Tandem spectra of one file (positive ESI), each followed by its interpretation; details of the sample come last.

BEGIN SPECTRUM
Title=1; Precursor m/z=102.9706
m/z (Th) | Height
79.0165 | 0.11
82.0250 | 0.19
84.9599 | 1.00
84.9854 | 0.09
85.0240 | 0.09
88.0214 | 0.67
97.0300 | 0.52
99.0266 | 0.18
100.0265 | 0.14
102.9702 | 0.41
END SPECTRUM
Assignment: Reads as inorganic or metal-containing ion. This scan alone may not settle the call. RT = 4.5 min

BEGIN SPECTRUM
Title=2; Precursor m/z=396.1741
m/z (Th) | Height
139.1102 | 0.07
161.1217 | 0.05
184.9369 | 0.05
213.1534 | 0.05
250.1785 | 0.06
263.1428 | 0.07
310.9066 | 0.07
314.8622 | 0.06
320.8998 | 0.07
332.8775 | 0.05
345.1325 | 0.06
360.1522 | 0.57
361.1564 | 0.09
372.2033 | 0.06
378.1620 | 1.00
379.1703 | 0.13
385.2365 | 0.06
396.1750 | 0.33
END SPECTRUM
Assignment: Ion formula probably C21H28ClFNO3+. Another ion of the same compound would help confirm this. RT = 4.9 min

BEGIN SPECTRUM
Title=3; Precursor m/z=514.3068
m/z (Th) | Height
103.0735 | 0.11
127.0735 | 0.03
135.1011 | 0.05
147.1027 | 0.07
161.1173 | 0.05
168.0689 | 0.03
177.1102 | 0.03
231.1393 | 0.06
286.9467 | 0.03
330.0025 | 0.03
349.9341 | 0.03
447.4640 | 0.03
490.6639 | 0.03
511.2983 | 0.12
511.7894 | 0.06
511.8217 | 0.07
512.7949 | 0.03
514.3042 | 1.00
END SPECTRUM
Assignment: Unassigned. RT = 4.5 min

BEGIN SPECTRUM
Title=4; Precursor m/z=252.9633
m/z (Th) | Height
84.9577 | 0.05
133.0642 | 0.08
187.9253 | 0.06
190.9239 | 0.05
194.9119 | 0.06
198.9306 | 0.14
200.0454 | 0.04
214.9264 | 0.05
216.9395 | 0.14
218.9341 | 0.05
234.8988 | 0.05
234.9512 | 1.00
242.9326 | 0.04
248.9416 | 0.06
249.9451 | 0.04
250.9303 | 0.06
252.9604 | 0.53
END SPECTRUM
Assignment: Reads as inorganic or metal-containing ion. RT = 4.9 min

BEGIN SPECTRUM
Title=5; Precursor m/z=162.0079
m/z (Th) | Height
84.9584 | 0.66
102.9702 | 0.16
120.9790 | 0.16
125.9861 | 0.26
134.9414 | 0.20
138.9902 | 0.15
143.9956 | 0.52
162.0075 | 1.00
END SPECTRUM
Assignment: Reads as inorganic or metal-containing ion. RT = 4.4 min

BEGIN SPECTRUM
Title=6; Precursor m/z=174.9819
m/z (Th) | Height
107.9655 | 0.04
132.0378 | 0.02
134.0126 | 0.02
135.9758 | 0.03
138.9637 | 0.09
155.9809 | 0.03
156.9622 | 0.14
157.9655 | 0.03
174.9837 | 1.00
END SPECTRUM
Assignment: Reads as inorganic or metal-containing ion. This scan alone may not settle the call. RT = 4.3 min

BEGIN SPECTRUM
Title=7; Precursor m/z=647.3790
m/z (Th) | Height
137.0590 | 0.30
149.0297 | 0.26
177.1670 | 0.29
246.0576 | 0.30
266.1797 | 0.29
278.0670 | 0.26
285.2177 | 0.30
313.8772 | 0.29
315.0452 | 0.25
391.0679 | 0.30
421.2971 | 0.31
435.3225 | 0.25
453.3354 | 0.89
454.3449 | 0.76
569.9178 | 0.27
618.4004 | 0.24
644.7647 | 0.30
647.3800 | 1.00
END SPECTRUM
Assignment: Composition C36H55O10+; not identified further. This scan alone may not settle the call. RT = 4.4 min

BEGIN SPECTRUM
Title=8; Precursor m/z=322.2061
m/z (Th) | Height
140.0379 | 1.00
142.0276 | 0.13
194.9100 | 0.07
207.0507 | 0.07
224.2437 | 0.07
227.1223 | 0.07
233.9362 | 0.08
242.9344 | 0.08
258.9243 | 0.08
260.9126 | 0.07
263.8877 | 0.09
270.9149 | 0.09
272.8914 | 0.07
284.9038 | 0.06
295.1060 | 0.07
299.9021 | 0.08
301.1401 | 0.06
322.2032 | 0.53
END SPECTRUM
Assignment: Tentatively 2-[dodecanoyl(methyl)amino]ethanesulfonic acid, CCCCCCCCCCCC(=O)N(C)CCS(=O)(=O)O or a related isomer (C15H31NO4S, [M+H]+). This scan alone may not settle the call. RT = 4.9 min.
Structure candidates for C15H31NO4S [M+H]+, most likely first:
  2-[dodecanoyl(methyl)amino]ethanesulfonic acid, CCCCCCCCCCCC(=O)N(C)CCS(=O)(=O)O (0.69)
  something else (0.31)

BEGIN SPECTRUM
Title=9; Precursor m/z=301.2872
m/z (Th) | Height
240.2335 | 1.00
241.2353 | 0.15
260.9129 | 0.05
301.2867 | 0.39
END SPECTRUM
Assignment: Tentatively lauramidopropyl dimethylamine oxide, CCCCCCCCCCCC(=O)NCCC[N+](C)(C)[O-] or a related isomer (C17H36N2O2, [M+H]+). This scan alone may not settle the call. RT = 4.7 min.
Structure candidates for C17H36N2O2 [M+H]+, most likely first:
  lauramidopropyl dimethylamine oxide, CCCCCCCCCCCC(=O)NCCC[N+](C)(C)[O-] (0.55)
  something else (0.45)

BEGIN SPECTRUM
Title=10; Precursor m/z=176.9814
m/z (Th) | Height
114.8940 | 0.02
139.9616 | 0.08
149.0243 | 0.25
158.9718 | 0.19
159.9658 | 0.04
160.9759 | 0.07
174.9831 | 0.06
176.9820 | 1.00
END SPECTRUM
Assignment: Reads as inorganic or metal-containing ion. This scan alone may not settle the call. RT = 4.7 min

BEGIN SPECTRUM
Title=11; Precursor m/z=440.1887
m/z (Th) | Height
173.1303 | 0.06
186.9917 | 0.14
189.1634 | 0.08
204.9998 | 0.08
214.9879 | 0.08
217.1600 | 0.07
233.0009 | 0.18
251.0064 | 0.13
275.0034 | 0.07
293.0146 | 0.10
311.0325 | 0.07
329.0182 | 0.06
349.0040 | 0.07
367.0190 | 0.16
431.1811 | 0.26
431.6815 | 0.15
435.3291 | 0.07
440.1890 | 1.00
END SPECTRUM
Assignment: No annotation. RT = 4.4 min

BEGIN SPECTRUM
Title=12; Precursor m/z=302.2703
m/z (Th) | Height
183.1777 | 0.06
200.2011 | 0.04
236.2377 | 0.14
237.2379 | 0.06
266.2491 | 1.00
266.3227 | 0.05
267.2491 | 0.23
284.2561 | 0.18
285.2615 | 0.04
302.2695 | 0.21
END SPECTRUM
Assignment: Peaks explained: 284.2561 C17H34NO2+, 266.2491 C17H32NO+. A weak lead: SPB 17:1;O3, C17H35NO3, [M+H]+. RT = 4.6 min

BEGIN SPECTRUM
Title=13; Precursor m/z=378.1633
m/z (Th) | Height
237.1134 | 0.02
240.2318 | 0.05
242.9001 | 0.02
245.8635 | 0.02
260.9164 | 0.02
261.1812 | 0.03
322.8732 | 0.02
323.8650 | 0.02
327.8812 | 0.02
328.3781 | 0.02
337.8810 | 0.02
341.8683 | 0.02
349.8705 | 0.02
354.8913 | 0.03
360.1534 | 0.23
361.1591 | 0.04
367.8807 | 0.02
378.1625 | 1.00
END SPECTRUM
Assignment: Tentatively Reduced haloperidol, OC(CCCN1CCC(O)(c2ccc(Cl)cc2)CC1)c1ccc(F)cc1 (C21H25ClFNO2, [M+H]+). RT = 4.9 min.
Structure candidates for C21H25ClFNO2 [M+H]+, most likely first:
  Reduced haloperidol, OC(CCCN1CCC(O)(c2ccc(Cl)cc2)CC1)c1ccc(F)cc1 (0.58)
  something else (0.42)

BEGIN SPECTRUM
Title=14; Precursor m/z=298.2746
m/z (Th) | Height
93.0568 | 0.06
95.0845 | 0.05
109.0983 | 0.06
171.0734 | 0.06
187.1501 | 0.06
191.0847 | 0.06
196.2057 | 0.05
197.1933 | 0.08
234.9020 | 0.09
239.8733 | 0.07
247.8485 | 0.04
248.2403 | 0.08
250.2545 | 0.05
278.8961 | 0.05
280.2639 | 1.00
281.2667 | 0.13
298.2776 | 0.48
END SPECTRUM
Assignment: Fragments: 280.2639 C18H34NO+, 248.2403 C17H30N+, 196.2057 C13H26N+. Likely formula C18H35NO2 ([M+H]+, ion C18H36NO2+). RT = 4.8 min

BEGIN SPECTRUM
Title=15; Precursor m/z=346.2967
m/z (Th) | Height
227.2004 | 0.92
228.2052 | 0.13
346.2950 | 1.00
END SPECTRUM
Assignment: Composition C19H40NO4+; not identified further. This scan alone may not settle the call. RT = 4.9 min

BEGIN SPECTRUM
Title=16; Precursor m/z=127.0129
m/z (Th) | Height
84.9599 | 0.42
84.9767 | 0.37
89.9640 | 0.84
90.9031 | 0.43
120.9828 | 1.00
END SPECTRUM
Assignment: Reads as inorganic or metal-containing ion. RT = 4.9 min

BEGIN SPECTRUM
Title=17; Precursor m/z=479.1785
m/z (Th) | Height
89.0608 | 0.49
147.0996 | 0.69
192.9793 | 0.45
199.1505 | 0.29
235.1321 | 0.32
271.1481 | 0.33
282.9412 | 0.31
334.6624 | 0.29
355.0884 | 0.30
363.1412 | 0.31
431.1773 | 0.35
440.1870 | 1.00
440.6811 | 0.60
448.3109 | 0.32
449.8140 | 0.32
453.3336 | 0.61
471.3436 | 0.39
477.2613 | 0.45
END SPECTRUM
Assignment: Losses from the precursor: CH4S to 431.1773. RT = 4.4 min

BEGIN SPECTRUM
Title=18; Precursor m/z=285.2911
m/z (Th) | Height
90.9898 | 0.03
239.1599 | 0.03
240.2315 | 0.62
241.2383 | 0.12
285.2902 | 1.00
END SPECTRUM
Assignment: Ion formula probably C17H37N2O+. RT = 4.7 min.
Structure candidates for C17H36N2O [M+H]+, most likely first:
  N-[2-(dimethylamino)ethyl]tridecanamide, CCCCCCCCCCCCC(=O)NCCN(C)C (0.14)
  N-[3-(Dimethylamino)propyl]dodecanamide, CCCCCCCCCCCC(=O)NCCCN(C)C (0.10)
  N-[3-(ethylamino)propyl]dodecanamide, CCCCCCCCCCCC(=O)NCCCNCC (0.04)
  something else (0.72)

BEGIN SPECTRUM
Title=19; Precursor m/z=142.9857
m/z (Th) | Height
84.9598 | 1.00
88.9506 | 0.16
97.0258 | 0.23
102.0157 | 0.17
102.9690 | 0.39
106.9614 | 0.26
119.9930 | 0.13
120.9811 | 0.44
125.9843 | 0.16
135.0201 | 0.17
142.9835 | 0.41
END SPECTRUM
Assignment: Reads as inorganic or metal-containing ion. RT = 4.4 min

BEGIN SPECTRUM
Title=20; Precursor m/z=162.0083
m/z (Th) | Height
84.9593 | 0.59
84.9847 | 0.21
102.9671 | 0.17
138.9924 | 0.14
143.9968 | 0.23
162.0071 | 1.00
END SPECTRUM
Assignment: Reads as inorganic or metal-containing ion. This scan alone may not settle the call. RT = 4.8 min

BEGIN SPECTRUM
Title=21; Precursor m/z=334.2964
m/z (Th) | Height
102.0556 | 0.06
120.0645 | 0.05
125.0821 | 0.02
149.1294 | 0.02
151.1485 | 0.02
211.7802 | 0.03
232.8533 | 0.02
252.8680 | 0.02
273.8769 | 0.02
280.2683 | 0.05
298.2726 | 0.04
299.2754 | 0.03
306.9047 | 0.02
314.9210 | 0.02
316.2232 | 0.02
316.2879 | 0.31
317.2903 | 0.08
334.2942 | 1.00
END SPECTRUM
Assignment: Likely formula C18H39NO4 ([M+H]+, ion C18H40NO4+). This scan alone may not settle the call. RT = 4.8 min

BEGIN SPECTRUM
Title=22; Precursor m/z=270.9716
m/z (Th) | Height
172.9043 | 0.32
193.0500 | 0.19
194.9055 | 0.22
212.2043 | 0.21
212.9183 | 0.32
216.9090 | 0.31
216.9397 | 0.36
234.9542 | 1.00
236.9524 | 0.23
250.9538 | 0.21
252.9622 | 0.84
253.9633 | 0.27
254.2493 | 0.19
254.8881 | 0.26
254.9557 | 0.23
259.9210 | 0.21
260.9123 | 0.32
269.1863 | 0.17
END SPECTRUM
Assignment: Losses from the precursor: H2O to 252.9622, 3 H2O to 216.9397. RT = 4.3 min

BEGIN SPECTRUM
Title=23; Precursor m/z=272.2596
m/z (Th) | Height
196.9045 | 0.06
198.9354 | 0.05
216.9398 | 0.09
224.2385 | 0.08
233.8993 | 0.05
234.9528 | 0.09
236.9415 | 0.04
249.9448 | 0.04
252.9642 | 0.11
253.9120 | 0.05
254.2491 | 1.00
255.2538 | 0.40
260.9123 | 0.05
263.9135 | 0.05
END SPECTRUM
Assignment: Composition C16H34NO2+; not identified further. This scan alone may not settle the call. RT = 4.9 min

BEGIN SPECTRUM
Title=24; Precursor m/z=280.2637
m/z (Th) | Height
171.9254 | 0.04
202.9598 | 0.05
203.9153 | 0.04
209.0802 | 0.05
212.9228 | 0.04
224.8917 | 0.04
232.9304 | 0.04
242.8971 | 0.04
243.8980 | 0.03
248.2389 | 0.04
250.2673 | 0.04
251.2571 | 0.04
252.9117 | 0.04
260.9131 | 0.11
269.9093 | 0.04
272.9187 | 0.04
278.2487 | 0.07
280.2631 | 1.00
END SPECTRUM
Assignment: Ion formula probably C18H34NO+. This scan alone may not settle the call. RT = 4.8 min

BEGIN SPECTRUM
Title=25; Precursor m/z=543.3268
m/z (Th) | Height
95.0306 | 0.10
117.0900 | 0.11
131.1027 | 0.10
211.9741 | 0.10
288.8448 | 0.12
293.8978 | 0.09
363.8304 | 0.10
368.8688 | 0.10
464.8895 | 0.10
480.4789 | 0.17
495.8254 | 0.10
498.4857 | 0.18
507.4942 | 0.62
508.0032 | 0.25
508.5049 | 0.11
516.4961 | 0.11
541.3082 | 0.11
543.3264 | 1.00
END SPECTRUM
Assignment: Unknown. RT = 4.7 min

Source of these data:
Organism: Homo sapiens
Acquired on: maXis
Study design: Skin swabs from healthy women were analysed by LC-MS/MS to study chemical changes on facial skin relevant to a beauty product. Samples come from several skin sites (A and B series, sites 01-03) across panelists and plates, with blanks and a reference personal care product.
Sample metadata: extract: ethanol-water 1:1; material: facial skin swab; method: C18 reverse phase, ESI positive, maXis; clinical group: healthy
Study: Shiseido skin samples
Keywords: skin, beauty products
MassIVE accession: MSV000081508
